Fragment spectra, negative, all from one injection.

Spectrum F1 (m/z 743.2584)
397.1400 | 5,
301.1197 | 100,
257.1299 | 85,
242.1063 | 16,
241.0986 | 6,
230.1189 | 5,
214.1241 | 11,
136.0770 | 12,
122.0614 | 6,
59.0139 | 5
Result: Small ions: 136.0770 C8H10NO-, 122.0614 C7H8NO-, 59.0139 C2H3O2-. No confident formula. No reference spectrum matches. CE 27.5.

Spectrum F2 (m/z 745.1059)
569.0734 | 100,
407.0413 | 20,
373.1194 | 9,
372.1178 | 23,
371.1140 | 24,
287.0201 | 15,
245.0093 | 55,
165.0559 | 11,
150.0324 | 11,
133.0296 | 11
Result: Likely formula C36H26O18 ([M-H]-, ion C36H25O18-). Confidence 0.79. CE 27.5.
Fragment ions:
- 133.0296 = C8H5O2-
- 150.0324 = C8H6O3-•
- 165.0559 = C9H9O3-
- 407.0413 = C21H11O9-
- 569.0734 = C30H17O12- (C6H8O6 lost)

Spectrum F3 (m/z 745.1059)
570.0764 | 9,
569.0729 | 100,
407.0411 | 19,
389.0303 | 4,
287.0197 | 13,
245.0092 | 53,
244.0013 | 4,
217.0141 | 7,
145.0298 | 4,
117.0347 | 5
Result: Likely formula C36H26O18 ([M-H]-, ion C36H25O18-). Confidence 0.82. CE 27.5.
Fragment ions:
- 117.0347 = C8H5O-
- 407.0411 = C21H11O9-
- 569.0729 = C30H17O12- (C6H8O6 lost)

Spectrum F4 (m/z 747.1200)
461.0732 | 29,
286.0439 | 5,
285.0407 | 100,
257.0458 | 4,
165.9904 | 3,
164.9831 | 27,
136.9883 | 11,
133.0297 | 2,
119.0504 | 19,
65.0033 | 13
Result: Best ion formula, uncertain: C36H27O18-. Confidence 0.66. CE 27.5.
Fragment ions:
- 65.0033 = C4HO-
- 119.0504 = C8H7O-
- 285.0407 = C15H9O6-
- 461.0732 = C21H17O12-

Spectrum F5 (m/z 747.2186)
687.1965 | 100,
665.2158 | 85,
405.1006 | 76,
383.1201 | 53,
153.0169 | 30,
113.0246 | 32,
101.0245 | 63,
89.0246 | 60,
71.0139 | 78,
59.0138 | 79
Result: Losses from the precursor: C2H4O2 to 687.1965. Small ions: 113.0246 C5H5O3-, 101.0245 C4H5O3-, 89.0246 C3H5O3-, 71.0139 C3H3O2-, 59.0138 C2H3O2-. No confident formula. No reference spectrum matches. CE 27.5.

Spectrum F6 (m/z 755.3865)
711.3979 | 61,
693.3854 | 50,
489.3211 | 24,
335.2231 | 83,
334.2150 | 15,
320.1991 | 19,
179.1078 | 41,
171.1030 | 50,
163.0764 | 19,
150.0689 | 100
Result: Best ion formula, uncertain: C38H59O15-. Confidence 0.60. CE 27.5.
Fragment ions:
- 150.0689 = C9H10O2-•
- 163.0764 = C10H11O2-
- 171.1030 = C9H15O3-
- 179.1078 = C11H15O2-
- 320.1991 = C19H28O4-•
- 334.2150 = C20H30O4-•
- 335.2231 = C20H31O4-
- 489.3211 = C29H45O6-
- 693.3854 = C37H57O12- (CH2O3 lost)
- 711.3979 = C37H59O13- (CO2 lost)

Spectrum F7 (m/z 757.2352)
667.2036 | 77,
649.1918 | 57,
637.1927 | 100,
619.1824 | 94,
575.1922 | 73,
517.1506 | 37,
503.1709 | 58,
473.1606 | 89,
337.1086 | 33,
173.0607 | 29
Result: Best ion formula, uncertain: C37H41O17-. Confidence 0.68. CE 27.5.
Fragment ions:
- 173.0607 = C11H9O2-
- 337.1086 = C20H17O5-
- 473.1606 = C28H25O7-
- 503.1709 = C29H27O8-
- 517.1506 = C29H25O9-
- 575.1922 = C32H31O10- (C5H10O7 lost)
- 619.1824 = C33H31O12- (C4H10O5 lost)
- 637.1927 = C33H33O13- (C4H8O4 lost)
- 649.1918 = C34H33O13- (C3H8O4 lost)
- 667.2036 = C34H35O14- (C3H6O3 lost)

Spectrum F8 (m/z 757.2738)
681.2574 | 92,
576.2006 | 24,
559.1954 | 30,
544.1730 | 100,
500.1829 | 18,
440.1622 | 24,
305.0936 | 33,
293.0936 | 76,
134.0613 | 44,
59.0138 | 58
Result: Small ions: 59.0138 C2H3O2-. No confident formula. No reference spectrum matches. CE 27.5.

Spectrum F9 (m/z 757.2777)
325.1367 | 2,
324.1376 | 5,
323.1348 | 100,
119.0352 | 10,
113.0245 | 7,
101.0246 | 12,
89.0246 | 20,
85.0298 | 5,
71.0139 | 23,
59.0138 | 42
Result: Candidate ion formulas, none certain: C31H49O21- 0.67; C42H46O11P- 0.22. Assuming C31H49O21-: fragment formulas: 323.1348 C13H23O9-, 119.0352 C4H7O4-, 113.0245 C5H5O3-, 101.0246 C4H5O3-, 89.0246 C3H5O3-, 85.0298 C4H5O2-, 71.0139 C3H3O2-, 59.0138 C2H3O2-. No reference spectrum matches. CE 27.5.

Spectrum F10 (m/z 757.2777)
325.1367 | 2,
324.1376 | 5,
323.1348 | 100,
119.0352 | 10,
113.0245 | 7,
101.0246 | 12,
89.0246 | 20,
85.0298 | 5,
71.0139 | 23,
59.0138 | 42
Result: Candidate ion formulas, none certain: C31H49O21- 0.67; C42H46O11P- 0.22. Assuming C31H49O21-: fragments: 323.1348 C13H23O9-, 119.0352 C4H7O4-, 113.0245 C5H5O3-, 101.0246 C4H5O3-, 89.0246 C3H5O3-, 85.0298 C4H5O2-, 71.0139 C3H3O2-, 59.0138 C2H3O2-. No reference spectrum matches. CE 27.5.

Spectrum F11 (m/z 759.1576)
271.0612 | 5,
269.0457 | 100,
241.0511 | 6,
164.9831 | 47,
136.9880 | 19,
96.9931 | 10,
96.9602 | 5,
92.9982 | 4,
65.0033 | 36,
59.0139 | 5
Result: Best ion formula, uncertain: C38H31O17-. Confidence 0.75. CE 27.5.
Fragment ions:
- 59.0139 = C2H3O2-
- 65.0033 = C4HO-
- 96.9931 = C4HO3-
- 241.0511 = C14H9O4-
- 269.0457 = C15H9O5-
- 271.0612 = C15H11O5-

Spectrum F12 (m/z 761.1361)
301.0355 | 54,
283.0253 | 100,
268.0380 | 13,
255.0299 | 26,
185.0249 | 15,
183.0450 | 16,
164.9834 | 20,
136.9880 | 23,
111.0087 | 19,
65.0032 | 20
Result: Best ion formula, uncertain: C37H29O18-. Confidence 0.87. CE 27.5.
Fragment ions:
- 65.0032 = C4HO-
- 111.0087 = C5H3O3-
- 183.0450 = C12H7O2-
- 268.0380 = C15H8O5-•
- 301.0355 = C15H9O7-

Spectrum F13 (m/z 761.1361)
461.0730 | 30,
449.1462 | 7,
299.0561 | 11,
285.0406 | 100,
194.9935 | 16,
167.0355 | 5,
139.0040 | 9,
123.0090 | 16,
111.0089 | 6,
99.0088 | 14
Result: Likely formula C37H30O18 ([M-H]-, ion C37H29O18-). Class: Flavonoids. Confidence 0.73. CE 27.5.
Fragment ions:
- 99.0088 = C4H3O3-
- 111.0089 = C5H3O3-
- 167.0355 = C8H7O4-
- 285.0406 = C15H9O6-
- 299.0561 = C16H11O6-
- 461.0730 = C21H17O12-

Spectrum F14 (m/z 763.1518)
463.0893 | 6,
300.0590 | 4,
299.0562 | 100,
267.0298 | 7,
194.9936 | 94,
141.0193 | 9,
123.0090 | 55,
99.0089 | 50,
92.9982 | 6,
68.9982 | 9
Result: Best ion formula, uncertain: C37H31O18-. Confidence 0.51. CE 27.5.
Fragment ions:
- 68.9982 = C3HO2-
- 99.0089 = C4H3O3-
- 141.0193 = C6H5O4-
- 299.0562 = C16H11O6-
- 463.0893 = C21H19O12-

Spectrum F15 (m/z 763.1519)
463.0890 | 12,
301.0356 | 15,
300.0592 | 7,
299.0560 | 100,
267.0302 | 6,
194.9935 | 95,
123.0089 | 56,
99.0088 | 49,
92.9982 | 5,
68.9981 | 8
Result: Best ion formula, uncertain: C37H31O18-. Confidence 0.51. CE 27.5.
Fragment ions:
- 68.9981 = C3HO2-
- 99.0088 = C4H3O3-
- 299.0560 = C16H11O6-
- 301.0356 = C15H9O7-
- 463.0890 = C21H19O12-

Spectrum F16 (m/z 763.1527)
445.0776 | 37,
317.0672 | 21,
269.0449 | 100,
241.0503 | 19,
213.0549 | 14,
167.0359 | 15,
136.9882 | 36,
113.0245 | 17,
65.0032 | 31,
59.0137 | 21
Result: Best ion formula, uncertain: C37H31O18-. Confidence 0.67. CE 27.5.
Fragment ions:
- 59.0137 = C2H3O2-
- 65.0032 = C4HO-
- 113.0245 = C5H5O3-
- 167.0359 = C8H7O4-
- 241.0503 = C14H9O4-
- 269.0449 = C15H9O5-
- 317.0672 = C16H13O7-
- 445.0776 = C21H17O11-

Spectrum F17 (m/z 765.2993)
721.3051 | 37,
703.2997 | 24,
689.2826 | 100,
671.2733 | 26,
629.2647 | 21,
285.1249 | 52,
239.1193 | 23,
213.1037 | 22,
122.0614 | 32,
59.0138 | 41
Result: Small ions: 122.0614 C7H8NO-, 59.0138 C2H3O2-. No confident formula. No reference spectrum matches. CE 27.5.

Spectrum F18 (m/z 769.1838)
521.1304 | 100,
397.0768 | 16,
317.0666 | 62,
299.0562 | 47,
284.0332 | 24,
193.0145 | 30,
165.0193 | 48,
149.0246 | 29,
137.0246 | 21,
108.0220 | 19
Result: Likely formula C33H38O21 ([M-H]-, ion C33H37O21-). Confidence 0.89. CE 27.5.
Fragment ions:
- 108.0220 = C6H4O2-•
- 137.0246 = C7H5O3-
- 149.0246 = C8H5O3-
- 165.0193 = C8H5O4-
- 193.0145 = C9H5O5-
- 284.0332 = C15H8O6-•
- 299.0562 = C16H11O6-
- 317.0666 = C16H13O7-
- 397.0768 = C17H17O11-
- 521.1304 = C24H25O13-

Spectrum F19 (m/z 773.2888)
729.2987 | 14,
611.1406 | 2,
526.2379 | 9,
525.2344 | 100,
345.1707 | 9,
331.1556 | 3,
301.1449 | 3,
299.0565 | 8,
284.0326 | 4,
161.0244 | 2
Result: Best ion formula, uncertain: C35H49O19-. Confidence 0.51. CE 27.5.
Fragment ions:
- 299.0565 = C16H11O6-
- 345.1707 = C20H25O5-
- 525.2344 = C26H37O11-
- 729.2987 = C34H49O17- (CO2 lost)

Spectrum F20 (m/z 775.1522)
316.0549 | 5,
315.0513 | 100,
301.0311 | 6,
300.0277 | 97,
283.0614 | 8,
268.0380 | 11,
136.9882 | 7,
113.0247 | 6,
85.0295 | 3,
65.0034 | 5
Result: Best ion formula, uncertain: C38H31O18-. Confidence 0.84. CE 27.5.
Ranked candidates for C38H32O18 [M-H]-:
- COc1cc(-c2oc3cc(O)cc(O)c3c(=O)c2Oc2ccc(-c3oc4cc(O)cc(O)c4c(=O)c3OC3OC(CO)C(O)C(O)C3O)cc2OC)ccc1O: 17%
- none of these: 83%
Fragment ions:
- 65.0034 = C4HO-
- 113.0247 = C5H5O3-
- 268.0380 = C15H8O5-•
- 283.0614 = C16H11O5-
- 300.0277 = C15H8O7-•
- 315.0513 = C16H11O7-

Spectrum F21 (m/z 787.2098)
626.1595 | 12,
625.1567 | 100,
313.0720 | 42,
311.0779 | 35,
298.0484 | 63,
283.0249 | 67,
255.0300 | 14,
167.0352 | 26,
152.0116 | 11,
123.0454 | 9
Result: Best ion formula, uncertain: C37H39O19-. Confidence 0.75. CE 27.5.
Fragment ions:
- 123.0454 = C7H7O2-
- 152.0116 = C7H4O4-•
- 167.0352 = C8H7O4-
- 298.0484 = C16H10O6-•
- 311.0779 = C14H15O8-
- 313.0720 = C17H13O6-
- 625.1567 = C31H29O14- (C6H10O5 lost)

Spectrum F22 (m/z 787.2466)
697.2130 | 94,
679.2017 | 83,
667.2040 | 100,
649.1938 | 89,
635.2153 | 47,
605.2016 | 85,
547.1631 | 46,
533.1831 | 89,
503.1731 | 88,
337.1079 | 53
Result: Best ion formula, uncertain: C38H43O18-. Confidence 0.83. CE 27.5.
Fragment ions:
- 337.1079 = C20H17O5-
- 503.1731 = C29H27O8-
- 533.1831 = C30H29O9-
- 547.1631 = C30H27O10-
- 605.2016 = C33H33O11- (C5H10O7 lost)
- 635.2153 = C34H35O12- (C4H8O6 lost)
- 649.1938 = C34H33O13- (C4H10O5 lost)
- 667.2040 = C34H35O14- (C4H8O4 lost)
- 679.2017 = C35H35O14- (C3H8O4 lost)
- 697.2130 = C35H37O15- (C3H6O3 lost)

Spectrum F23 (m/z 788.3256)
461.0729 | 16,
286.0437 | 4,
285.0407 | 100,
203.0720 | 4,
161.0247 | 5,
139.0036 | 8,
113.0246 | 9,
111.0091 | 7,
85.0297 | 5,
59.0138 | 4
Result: Small ions: 113.0246 C5H5O3-, 111.0091 C5H3O3-. No confident formula. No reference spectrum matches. CE 27.5.

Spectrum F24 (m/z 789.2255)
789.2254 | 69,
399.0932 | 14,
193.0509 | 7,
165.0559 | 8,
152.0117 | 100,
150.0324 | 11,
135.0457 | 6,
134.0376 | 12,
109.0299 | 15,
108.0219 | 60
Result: [M-H]- of C37H42O19; a weak lead is COc1cc(C(O)C(CO)Oc2ccc(C=CC(=O)OCC3(O)COC(OC4C(Oc5ccc(O)c(C(=O)O)c5)OCC(O)C4O)C3O)cc2OC)ccc1O or something close to it. Class: Lignan glycosides. Confidence 0.50. CE 27.5.
Ranked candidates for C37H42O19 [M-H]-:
- COc1cc(C(O)C(CO)Oc2ccc(C=CC(=O)OCC3(O)COC(OC4C(Oc5ccc(O)c(C(=O)O)c5)OCC(O)C4O)C3O)cc2OC)ccc1O: 29%
- COc1cc(C(O)C(CO)Oc2ccc(C=CC(=O)OCC3(O)COC(OC4C(Oc5ccc(C(=O)O)c(O)c5)OCC(O)C4O)C3O)cc2OC)ccc1O: 4%
- none of these: 67%
Fragment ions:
- 108.0219 = C6H4O2-•
- 109.0299 = C6H5O2-
- 134.0376 = C8H6O2-•
- 135.0457 = C8H7O2-
- 150.0324 = C8H6O3-•
- 152.0117 = C7H4O4-•
- 165.0559 = C9H9O3-
- 193.0509 = C10H9O4-
- 399.0932 = C17H19O11-
- 789.2254 = C37H41O19- precursor

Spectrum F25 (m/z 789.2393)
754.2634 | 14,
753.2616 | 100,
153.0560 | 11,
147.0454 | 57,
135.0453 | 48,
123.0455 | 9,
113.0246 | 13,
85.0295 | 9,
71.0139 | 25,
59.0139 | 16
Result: Losses from the precursor: HCl to 753.2616. Small ions: 153.0560 C8H9O3-, 123.0455 C7H7O2-, 113.0246 C5H5O3-, 85.0295 C4H5O2-, 71.0139 C3H3O2-, 59.0139 C2H3O2-. No confident formula. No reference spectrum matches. CE 27.5.

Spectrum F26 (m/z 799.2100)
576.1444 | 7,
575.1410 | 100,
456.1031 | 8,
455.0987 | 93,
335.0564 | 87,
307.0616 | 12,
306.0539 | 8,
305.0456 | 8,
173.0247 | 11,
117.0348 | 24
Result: [M-H]- of C38H40O19; a weak lead is COc1cc(C=CC(=O)OC2C(c3c(O)c(C4OC(CO)C(O)C(O)C4O)c4oc(-c5ccc(O)cc5)cc(=O)c4c3O)OC(CO)C(O)C2O)cc(OC)c1O or something close to it. Confidence 0.52. CE 27.5.
Ranked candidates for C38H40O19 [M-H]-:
- COc1cc(C=CC(=O)OC2C(c3c(O)c(C4OC(CO)C(O)C(O)C4O)c4oc(-c5ccc(O)cc5)cc(=O)c4c3O)OC(CO)C(O)C2O)cc(OC)c1O: 12%
- COc1cc(C=CC(=O)OC2C(c3c(O)c(C4OC(CO)C(O)C(O)C4O)c(O)c4c(=O)cc(-c5ccc(O)cc5)oc34)OC(CO)C(O)C2O)cc(OC)c1O: 9%
- none of these: 79%
Fragment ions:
- 117.0348 = C8H5O-
- 307.0616 = C18H11O5-
- 335.0564 = C19H11O6-
- 455.0987 = C23H19O10-
- 575.1410 = C27H27O14-

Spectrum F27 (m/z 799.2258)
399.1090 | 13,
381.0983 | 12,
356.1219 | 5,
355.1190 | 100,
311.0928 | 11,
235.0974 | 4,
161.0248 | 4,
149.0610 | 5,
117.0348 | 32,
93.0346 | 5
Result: Best ion formula, uncertain: C42H39O16-. Confidence 0.89. CE 27.5.
Fragment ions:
- 93.0346 = C6H5O-
- 117.0348 = C8H5O-
- 149.0610 = C9H9O2-
- 161.0248 = C9H5O3-
- 311.0928 = C18H15O5-
- 355.1190 = C20H19O6-
- 381.0983 = C21H17O7-
- 399.1090 = C21H19O8-

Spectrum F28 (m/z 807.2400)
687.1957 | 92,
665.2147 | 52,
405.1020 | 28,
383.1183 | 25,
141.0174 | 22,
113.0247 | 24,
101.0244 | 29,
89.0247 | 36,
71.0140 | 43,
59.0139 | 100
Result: Small ions: 113.0247 C5H5O3-, 101.0244 C4H5O3-, 89.0247 C3H5O3-, 71.0140 C3H3O2-, 59.0139 C2H3O2-. No confident formula. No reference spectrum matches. CE 27.5.

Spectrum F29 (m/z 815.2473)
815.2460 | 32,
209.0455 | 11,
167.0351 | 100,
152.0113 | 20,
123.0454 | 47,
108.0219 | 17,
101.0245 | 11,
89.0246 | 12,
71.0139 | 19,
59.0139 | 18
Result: Small ions: 123.0454 C7H7O2-, 101.0245 C4H5O3-, 89.0246 C3H5O3-, 71.0139 C3H3O2-, 59.0139 C2H3O2-. No confident formula. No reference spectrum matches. CE 27.5.

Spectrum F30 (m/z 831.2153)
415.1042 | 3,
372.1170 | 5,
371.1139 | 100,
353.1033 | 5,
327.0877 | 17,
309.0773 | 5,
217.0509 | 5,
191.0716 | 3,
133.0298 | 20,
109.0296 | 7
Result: Best ion formula, uncertain: C42H39O18-. Confidence 0.67. CE 27.5.
Fragment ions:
- 109.0296 = C6H5O2-
- 133.0298 = C8H5O2-
- 217.0509 = C12H9O4-
- 309.0773 = C18H13O5-
- 327.0877 = C18H15O6-
- 353.1033 = C20H17O6-
- 371.1139 = C20H19O7-

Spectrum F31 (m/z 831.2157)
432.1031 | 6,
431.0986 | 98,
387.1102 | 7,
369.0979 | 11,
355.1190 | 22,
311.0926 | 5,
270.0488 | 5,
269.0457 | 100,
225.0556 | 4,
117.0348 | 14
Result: Best ion formula, uncertain: C42H39O18-. Confidence 0.84. CE 27.5.
Fragment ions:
- 117.0348 = C8H5O-
- 225.0556 = C14H9O3-
- 269.0457 = C15H9O5-
- 311.0926 = C18H15O5-
- 355.1190 = C20H19O6-
- 369.0979 = C20H17O7-
- 387.1102 = C20H19O8-
- 431.0986 = C21H19O10-

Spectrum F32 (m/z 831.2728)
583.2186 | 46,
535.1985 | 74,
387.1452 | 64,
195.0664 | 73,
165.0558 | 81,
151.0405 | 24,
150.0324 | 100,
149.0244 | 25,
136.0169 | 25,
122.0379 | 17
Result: No confident formula. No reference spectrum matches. CE 27.5.

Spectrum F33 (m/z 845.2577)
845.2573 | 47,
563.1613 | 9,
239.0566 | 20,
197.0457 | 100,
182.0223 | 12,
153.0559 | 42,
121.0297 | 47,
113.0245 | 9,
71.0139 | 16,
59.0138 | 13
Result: Small ions: 153.0559 C8H9O3-, 113.0245 C5H5O3-, 71.0139 C3H3O2-, 59.0138 C2H3O2-. No confident formula. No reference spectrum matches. CE 27.5.

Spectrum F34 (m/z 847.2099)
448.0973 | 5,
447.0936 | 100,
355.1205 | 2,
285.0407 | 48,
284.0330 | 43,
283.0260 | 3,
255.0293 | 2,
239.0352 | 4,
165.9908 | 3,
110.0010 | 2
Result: Best ion formula, uncertain: C42H39O19-. Confidence 0.81. CE 27.5.
Fragment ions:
- 284.0330 = C15H8O6-•
- 285.0407 = C15H9O6-
- 447.0936 = C21H19O11-

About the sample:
Study organism: Scutellaria barbata
MS platform: Q Exactive
Study: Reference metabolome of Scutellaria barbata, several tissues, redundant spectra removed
